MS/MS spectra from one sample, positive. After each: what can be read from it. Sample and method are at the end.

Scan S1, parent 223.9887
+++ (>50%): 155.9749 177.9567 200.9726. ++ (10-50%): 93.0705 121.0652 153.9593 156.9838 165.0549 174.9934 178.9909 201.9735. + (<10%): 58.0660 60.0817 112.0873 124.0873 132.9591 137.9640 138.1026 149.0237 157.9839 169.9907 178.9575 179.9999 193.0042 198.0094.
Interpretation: Reads as inorganic or metal-containing ion. A better scan would help confirm this. Observed at 7.4 min.

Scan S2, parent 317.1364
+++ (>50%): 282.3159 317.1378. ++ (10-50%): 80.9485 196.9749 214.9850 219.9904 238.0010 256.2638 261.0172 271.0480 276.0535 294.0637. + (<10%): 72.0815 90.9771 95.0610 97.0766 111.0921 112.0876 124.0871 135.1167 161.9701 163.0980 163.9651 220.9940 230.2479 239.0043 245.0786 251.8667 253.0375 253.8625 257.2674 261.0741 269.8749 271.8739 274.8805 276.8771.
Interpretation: Low-mass fragments fit 135.1167 C10H15+, 124.0871 C6H10N3+, 111.0921 C6H11N2+, 97.0766 C5H9N2+, 95.0610 C5H7N2+, 72.0815 C4H10N+. No confident formula. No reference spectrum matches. Observed at 7.4 min.

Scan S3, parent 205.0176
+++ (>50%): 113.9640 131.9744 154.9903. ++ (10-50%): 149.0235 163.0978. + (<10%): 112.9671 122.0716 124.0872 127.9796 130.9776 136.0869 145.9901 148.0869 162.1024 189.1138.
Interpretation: Probably not a sample metabolite as such: iron adduct ion, FeC7H9N4+. Observed at 7.4 min.

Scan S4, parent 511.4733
+++ (>50%): 57.0707 [C4H9+] 71.0863 [C5H11+] 85.1018 [C6H13+] 129.0549 [C6H9O3+]. ++ (10-50%): 80.9487 89.0603 99.1175 [C7H15+] 101.0602 [C5H9O2+] 111.0442 [C6H7O2+] 133.0869 147.0650 [C6H11O4+] 256.2640 283.2637 [C18H35O2+] 336.8043 381.8024 426.7986. + (<10%): 73.0293 [C3H5O2+] 81.0707 [C6H9+] 83.0863 [C6H11+] 90.9770 95.0865 [C7H11+] 97.1020 [C7H13+] 98.1062 111.1176 [C8H15+] 113.1331 [C8H17+] 114.9349 121.1097 126.1030 177.1136 276.1386 276.8109 371.1651 408.7894.
Interpretation: Composition C32H63O4+; not identified further. Likely class: Fatty Acyls. A better scan would help confirm this. Observed at 7.4 min.

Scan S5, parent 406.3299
+++ (>50%): 360.3239 [C22H43NNaO+ (CH2O2 lost)]. ++ (10-50%): 361.3274 406.3293 [C23H45NNaO3+ (precursor)].
Interpretation: C23H45NNaO3+; most likely C23H45NO3 as [M+Na]+. No structure assigned. Observed at 7.4 min.
Candidates for C23H45NO3 [M+Na]+, with the chance of each: Serinolamide A, CCCCCCCCCCCCCC=CCCC(=O)N(C)C(CO)COC 26%; 11-(dodecanoylamino)undecanoic acid, CCCCCCCCCCCC(=O)NCCCCCCCCCCC(=O)O 3%; other 71%

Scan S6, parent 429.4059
+++ (>50%): 338.3420 [C22H44NO+ (C3H9NO2 lost)]. ++ (10-50%): 57.0708 [C4H9+] 69.0706 [C5H9+] 71.0863 [C5H11+] 80.9485 81.0706 [C6H9+] 83.0862 [C6H11+] 90.9773 91.0580 95.0861 [C7H11+] 97.1018 [C7H13+] 100.0762 [C5H10NO+] 109.1015 [C8H13+] 111.0811 [C7H11O+] 111.1172 [C8H15+] 114.0739 114.0915 [C6H12NO+] 121.1015 [C9H13+] 123.1172 [C9H15+] 125.1328 [C9H17+] 128.1075 [C7H14NO+] 135.1171 [C10H15+] 149.1325 [C11H17+] 158.9641 163.1480 [C12H19+] 167.0558 169.1200 189.0166 301.1422 303.3047 [C22H39+ (C3H14N2O3 lost)] 317.1352 319.3003 [C22H39O+ (C3H14N2O2 lost)] 321.3156 [C22H41O+ (C3H12N2O2 lost)] 339.3457 359.0293 360.0292.
Interpretation: Best ion formula, uncertain: C25H53N2O3+. Observed at 7.4 min.

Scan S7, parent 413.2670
+++ (>50%): 189.0162 [C8H6NaO4+]. ++ (10-50%): 72.0816 80.9486 171.0055 241.0798 242.0877 301.1415 [C16H22NaO4+ (C8H16 lost)] 371.1638 413.2725 [C24H38NaO4+ (precursor)]. + (<10%): 57.0708 [C4H9+] 71.0863 [C5H11+] 81.0705 [C6H9+] 83.0862 [C6H11+] 90.9772 91.0548 [C7H7+] 95.0861 [C7H11+] 97.1019 [C7H13+] 109.1017 [C8H13+] 135.1169 [C10H15+] 190.0194 243.0947 261.8944 284.9104 297.1433 299.1577 302.1447 320.2587.
Interpretation: Tentatively Diisooctyl phthalate, CC(C)CCCCCOC(=O)c1ccccc1C(=O)OCCCCCC(C)C or a related isomer (C24H38O4, [M+Na]+). Likely class: Benzene and substituted derivatives. Observed at 7.4 min.
Candidates for C24H38O4 [M+Na]+, with the chance of each: Dioctyl Phthalate, CCCCCCCCOC(=O)c1ccccc1C(=O)OCCCCCCCC 26%; Diisooctyl phthalate, CC(C)CCCCCOC(=O)c1ccccc1C(=O)OCCCCCC(C)C 16%; CCCCCCC(C)OC(=O)c1ccccc1C(=O)OC(C)CCCCCC 6%; bis(2-methylheptyl) benzene-1,2-dicarboxylate, CCCCCC(C)COC(=O)c1ccccc1C(=O)OCC(C)CCCCC 3%; other 49%

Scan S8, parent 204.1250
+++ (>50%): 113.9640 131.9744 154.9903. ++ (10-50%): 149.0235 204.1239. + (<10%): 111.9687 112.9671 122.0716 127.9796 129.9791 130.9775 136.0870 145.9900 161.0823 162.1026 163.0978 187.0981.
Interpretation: Best ion formula, uncertain: C10H14N5+. The call may need more than this one scan. Much of the strong signal is not assigned to this ion. Observed at 7.4 min.

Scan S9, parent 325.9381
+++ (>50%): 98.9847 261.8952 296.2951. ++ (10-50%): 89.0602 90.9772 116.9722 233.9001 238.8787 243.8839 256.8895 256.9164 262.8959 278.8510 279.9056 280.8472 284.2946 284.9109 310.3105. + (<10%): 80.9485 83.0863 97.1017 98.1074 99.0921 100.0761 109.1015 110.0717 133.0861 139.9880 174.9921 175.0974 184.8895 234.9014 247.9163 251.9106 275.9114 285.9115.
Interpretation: Reads as inorganic or metal-containing ion. Observed at 7.4 min.

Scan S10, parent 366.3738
+++ (>50%): 69.0707 [C5H9+] 83.0862 [C6H11+] 95.0861 [C7H11+] 97.1017 [C7H13+] 111.1171 [C8H15+] 366.3733 [C24H48NO+ (precursor)]. ++ (10-50%): 55.0551 [C4H7+] 57.0707 [C4H9+] 67.0551 [C5H7+] 71.0863 [C5H11+] 72.0816 [C4H10N+] 81.0706 [C6H9+] 85.1018 [C6H13+] 93.0706 [C7H9+] 97.0654 [C6H9O+] 100.0762 [C5H10NO+] 102.1281 [C6H16N+] 107.0860 [C8H11+] 109.1016 [C8H13+] 111.0808 [C7H11O+] 114.0917 [C6H12NO+] 121.1015 [C9H13+] 123.1171 [C9H15+] 125.0964 [C8H13O+] 125.1327 [C9H17+] 128.1074 [C7H14NO+] 135.1171 [C10H15+] 137.1326 [C10H17+] 139.1119 [C9H15O+] 149.1327 [C11H17+] 153.1272 [C10H17O+] 163.1480 [C12H19+] 197.0599 202.9901 285.0679 331.3363 [C24H43+ (H2O + NH3 lost)].
Interpretation: C24H48NO+; most likely C24H47NO as [M+H]+. No structure assigned. Likely class: Fatty Acyls. Observed at 7.4 min.

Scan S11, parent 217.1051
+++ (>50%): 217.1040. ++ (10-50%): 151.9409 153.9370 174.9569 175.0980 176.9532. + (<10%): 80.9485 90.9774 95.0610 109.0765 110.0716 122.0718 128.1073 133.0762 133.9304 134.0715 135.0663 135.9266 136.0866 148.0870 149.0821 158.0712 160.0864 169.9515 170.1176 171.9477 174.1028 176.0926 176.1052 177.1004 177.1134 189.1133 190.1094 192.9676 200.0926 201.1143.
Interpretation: Low-mass fragments fit 148.0870 C8H10N3+, 134.0715 C7H8N3+, 133.0762 C8H9N2+, 122.0718 C6H8N3+, 110.0716 C5H8N3+, 109.0765 C6H9N2+, 95.0610 C5H7N2+. No confident formula. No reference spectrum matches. Observed at 7.4 min.

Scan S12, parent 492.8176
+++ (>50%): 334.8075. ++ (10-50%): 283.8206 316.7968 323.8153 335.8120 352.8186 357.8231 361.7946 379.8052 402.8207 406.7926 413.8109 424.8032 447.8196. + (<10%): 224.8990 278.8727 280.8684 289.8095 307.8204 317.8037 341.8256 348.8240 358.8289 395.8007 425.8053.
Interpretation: Reads as inorganic or metal-containing ion. Observed at 7.4 min.

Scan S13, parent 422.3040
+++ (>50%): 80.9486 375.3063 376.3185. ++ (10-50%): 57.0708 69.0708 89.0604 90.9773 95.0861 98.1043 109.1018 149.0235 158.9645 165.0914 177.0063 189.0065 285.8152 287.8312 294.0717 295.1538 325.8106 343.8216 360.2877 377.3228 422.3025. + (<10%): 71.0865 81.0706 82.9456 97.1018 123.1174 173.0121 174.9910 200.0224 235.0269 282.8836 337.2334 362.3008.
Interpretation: Best ion formula, uncertain: C23H45KNO3+. This ion alone may not settle the call. Much of the strong signal is not assigned to this ion. Observed at 7.4 min.

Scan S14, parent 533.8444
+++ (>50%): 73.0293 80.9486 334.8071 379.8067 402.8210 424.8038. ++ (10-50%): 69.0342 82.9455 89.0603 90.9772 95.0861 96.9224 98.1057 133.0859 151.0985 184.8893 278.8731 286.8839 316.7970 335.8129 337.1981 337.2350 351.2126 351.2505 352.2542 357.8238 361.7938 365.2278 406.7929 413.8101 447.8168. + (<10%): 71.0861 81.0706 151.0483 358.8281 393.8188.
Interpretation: Reads as inorganic or metal-containing ion. Observed at 7.4 min.

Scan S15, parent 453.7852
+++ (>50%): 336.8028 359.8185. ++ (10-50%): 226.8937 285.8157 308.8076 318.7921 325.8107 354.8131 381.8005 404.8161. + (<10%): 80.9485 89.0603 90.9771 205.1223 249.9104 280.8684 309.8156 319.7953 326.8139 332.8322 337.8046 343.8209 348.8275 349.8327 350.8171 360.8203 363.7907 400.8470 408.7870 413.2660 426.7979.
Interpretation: Reads as inorganic or metal-containing ion. Observed at 7.5 min.

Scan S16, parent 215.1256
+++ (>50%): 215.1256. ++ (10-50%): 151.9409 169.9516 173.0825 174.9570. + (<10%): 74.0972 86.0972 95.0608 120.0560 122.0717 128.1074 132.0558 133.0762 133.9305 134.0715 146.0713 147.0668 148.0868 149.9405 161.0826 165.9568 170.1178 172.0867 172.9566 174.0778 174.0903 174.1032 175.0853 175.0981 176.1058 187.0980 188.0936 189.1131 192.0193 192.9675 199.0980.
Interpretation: Low-mass fragments fit 148.0868 C8H10N3+, 134.0715 C7H8N3+, 133.0762 C8H9N2+, 122.0717 C6H8N3+, 120.0560 C6H6N3+, 95.0608 C5H7N2+, 86.0972 C5H12N+, 74.0972 C4H12N+. No confident formula. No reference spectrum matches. Observed at 7.5 min.

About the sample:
Organism or sample type: Mus musculus
Mass spectrometer: Q Exactive Plus
Treatment: acetamiprid
Material: cells
Strain: Neuro-2a
Project: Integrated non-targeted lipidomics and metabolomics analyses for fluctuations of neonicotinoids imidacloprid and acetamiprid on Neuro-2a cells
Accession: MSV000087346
